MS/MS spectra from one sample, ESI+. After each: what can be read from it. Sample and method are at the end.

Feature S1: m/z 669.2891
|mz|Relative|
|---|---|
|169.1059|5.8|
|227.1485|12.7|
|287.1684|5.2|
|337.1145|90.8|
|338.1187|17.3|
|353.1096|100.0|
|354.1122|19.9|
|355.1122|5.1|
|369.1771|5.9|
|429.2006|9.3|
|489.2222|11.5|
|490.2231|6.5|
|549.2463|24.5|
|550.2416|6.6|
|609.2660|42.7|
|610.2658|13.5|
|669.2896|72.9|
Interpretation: Mass differences fit C2H4O2 to 609.2660, C6H12O6 to 489.2222. No confident formula. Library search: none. RT 315 s.

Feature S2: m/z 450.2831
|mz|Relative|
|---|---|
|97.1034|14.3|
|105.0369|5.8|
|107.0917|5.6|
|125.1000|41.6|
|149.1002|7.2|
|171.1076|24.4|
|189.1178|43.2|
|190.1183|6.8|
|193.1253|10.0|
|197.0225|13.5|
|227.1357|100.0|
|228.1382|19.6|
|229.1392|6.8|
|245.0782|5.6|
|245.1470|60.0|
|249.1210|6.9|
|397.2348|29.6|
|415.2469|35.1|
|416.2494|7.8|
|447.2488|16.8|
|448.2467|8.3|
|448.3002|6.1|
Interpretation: Mass differences fit H2O + NH3 to 415.2469. No confident formula. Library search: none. RT 294 s.

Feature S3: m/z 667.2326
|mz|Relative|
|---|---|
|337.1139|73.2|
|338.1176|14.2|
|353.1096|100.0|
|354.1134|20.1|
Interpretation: Formula candidates: C25H39N4O17+, score 0.10. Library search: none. RT 313 s.

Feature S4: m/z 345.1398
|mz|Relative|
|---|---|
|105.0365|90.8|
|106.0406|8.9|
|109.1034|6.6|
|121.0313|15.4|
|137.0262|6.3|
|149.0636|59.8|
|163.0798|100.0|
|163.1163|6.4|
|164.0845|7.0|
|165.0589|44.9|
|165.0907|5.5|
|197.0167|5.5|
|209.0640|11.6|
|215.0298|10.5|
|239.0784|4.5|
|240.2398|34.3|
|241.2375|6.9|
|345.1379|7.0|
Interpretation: Formula candidates: C17H21N4O2S+, score 0.19. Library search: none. RT 314 s.

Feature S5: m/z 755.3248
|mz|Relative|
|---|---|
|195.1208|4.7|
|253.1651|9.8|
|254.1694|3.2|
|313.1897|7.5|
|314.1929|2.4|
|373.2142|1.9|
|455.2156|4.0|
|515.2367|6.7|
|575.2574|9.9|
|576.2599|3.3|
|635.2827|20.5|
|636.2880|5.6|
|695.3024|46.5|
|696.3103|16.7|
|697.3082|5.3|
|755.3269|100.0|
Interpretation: Mass differences fit C2H4O2 to 695.3024, C6H12O6 to 575.2574. No confident formula. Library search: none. RT 328 s.

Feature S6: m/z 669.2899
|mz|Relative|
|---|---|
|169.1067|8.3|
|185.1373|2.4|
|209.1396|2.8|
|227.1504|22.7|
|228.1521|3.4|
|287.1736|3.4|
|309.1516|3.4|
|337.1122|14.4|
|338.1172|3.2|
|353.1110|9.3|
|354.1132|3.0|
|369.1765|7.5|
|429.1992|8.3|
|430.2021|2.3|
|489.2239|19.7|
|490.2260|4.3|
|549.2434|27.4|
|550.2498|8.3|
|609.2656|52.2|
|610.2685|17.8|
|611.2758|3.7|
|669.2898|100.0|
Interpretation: Mass differences fit C2H4O2 to 609.2656, C6H12O6 to 489.2239. No confident formula. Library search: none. RT 319 s.

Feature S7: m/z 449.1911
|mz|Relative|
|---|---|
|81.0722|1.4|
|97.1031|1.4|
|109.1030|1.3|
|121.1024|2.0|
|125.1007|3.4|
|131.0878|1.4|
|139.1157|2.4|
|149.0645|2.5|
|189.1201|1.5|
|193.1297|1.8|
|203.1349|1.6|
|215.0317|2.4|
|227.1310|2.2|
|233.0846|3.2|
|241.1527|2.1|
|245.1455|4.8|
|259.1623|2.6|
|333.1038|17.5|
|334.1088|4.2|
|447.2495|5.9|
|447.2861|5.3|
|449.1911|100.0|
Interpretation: By mass alone: 121.1024 C9H13+, 109.1030 C8H13+, 97.1031 C7H13+. No confident formula. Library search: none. RT 304 s.

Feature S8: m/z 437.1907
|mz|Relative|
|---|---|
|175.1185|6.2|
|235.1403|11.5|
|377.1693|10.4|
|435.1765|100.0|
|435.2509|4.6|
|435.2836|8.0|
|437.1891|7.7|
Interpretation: Mass differences fit C2H4O2 to 377.1693. Formula candidates: C25H29N2O3S+, score 0.12. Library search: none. RT 286 s.

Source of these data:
Organism: Homo sapiens
Mass spectrometer: maXis
Study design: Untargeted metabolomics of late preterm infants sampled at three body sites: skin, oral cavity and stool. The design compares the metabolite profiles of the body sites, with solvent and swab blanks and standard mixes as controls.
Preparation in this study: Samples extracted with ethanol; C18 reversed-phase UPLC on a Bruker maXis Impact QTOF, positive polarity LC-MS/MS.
Material: skin swab
Clinical group: healthy late preterm infant
Method: C18 RP-UPLC maXis Impact positive mode
Tags: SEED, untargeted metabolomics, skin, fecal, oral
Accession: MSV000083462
